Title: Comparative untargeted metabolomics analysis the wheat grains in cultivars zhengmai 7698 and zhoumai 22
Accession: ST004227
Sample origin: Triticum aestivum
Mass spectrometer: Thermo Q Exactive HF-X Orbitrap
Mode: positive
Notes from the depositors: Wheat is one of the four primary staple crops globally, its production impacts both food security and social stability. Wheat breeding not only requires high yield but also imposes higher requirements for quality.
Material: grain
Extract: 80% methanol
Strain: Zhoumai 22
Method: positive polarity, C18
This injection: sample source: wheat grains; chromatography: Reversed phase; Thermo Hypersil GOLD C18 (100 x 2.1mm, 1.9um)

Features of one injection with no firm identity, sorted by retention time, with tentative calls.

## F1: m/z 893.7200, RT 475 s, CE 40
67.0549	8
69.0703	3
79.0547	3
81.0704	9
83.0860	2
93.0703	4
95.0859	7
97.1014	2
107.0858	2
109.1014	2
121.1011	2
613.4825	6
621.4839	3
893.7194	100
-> Best ion formula, uncertain: C55H98NaO7+.
Peaks:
- 67.0549 C5H7+
- 69.0703 C5H9+
- 79.0547 C6H7+
- 81.0704 C6H9+
- 83.0860 C6H11+
- 93.0703 C7H9+
- 95.0859 C7H11+
- 97.1014 C7H13+
- 107.0858 C8H11+
- 109.1014 C8H13+
- 121.1011 C9H13+
- 893.7194 C55H98NaO7+ precursor

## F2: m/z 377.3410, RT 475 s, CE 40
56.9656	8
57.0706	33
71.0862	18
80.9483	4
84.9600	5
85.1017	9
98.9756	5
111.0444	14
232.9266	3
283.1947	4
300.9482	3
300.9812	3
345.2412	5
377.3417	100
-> Ion C25H45O2+, likely [M+H]+ of C25H44O2; structure open. Confidence 0.76. The spectrum may be mixed.
Peaks:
- 57.0706 C4H9+
- 71.0862 C5H11+
- 85.1017 C6H13+
- 111.0444 C6H7O2+
- 377.3417 C25H45O2+ precursor

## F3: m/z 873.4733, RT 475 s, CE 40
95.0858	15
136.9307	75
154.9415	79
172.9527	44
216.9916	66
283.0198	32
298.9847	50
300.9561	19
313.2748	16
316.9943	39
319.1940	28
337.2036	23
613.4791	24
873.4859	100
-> Low-mass fragments fit 95.0858 C7H11+.

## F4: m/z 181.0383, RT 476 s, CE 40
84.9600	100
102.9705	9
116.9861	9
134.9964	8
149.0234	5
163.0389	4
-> Likely inorganic or metal-containing ion. Confidence 0.80.

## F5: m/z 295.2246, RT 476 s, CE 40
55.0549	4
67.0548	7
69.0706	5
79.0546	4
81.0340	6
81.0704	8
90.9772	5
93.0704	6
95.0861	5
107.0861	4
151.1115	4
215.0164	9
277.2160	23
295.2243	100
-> Precursor loses H2O to 277.2160. Low-mass fragments fit 95.0861 C7H11+, 93.0704 C7H9+, 81.0704 C6H9+, 81.0340 C5H5O+, 79.0546 C6H7+, 69.0706 C5H9+, 67.0548 C5H7+, 55.0549 C4H7+.

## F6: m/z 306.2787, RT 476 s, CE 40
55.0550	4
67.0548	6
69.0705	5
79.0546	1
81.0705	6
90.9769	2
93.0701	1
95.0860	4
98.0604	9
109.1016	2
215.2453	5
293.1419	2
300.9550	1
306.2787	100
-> Ion C20H36NO+, likely [M+H]+ of C20H35NO; structure open. Confidence 0.71.
Peaks:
- 55.0550 C4H7+
- 67.0548 C5H7+
- 69.0705 C5H9+
- 79.0546 C6H7+
- 81.0705 C6H9+
- 93.0701 C7H9+
- 95.0860 C7H11+
- 98.0604 C5H8NO+
- 109.1016 C8H13+
- 306.2787 C20H36NO+ precursor
Possible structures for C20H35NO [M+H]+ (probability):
- 30% 2-[(8Z,11Z)-heptadeca-8,11-dienyl]-4,5-dihydro-1,3-oxazole, CCCCCC=CCC=CCCCCCCCC1=NCCO1
- 70% not listed

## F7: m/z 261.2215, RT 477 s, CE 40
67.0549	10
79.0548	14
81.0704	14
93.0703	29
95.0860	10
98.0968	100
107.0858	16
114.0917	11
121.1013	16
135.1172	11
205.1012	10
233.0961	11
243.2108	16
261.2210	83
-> Ion formula C18H29O+; adduct and structure open. Confidence 1.00. The spectrum may be mixed.
Peaks:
- 67.0549 C5H7+
- 79.0548 C6H7+
- 81.0704 C6H9+
- 93.0703 C7H9+
- 95.0860 C7H11+
- 107.0858 C8H11+
- 121.1013 C9H13+
- 135.1172 C10H15+
- 243.2108 C18H27+ loss of H2O
- 261.2210 C18H29O+ precursor

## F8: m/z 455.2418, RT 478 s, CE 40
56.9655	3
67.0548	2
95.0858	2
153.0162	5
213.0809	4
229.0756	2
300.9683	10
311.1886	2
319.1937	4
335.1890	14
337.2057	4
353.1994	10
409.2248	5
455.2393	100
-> Best ion formula, uncertain: C25H36NaO6+. A better scan would help confirm this.
